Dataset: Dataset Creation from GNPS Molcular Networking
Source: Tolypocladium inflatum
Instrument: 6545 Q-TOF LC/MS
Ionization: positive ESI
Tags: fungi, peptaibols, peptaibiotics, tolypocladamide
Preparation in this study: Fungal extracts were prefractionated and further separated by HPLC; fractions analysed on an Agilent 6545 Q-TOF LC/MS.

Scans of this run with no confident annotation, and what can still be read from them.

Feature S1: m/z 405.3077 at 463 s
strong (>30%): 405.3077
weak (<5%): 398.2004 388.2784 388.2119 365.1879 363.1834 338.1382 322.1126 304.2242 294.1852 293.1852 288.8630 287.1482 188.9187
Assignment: Best ion formula, uncertain: C22H42N2NaO3+. Another ion of the same compound would help confirm this.

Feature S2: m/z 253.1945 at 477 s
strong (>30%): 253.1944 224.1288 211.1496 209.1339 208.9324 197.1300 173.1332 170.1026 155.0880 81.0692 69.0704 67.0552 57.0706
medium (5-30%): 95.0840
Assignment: Best ion formula, uncertain: C19H25+. A better scan would help confirm this.

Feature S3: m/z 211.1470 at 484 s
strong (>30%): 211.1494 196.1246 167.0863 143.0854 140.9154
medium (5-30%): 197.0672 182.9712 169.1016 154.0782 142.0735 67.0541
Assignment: Best ion formula, uncertain: C16H19+. May be an in-source fragment. (p = 0.75).
Assigned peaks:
- 67.0541 C5H7+
- 143.0854 C11H11+
- 167.0863 C13H11+
- 169.1016 C13H13+
- 196.1246 C15H16+•
- 211.1494 C16H19+ (precursor)
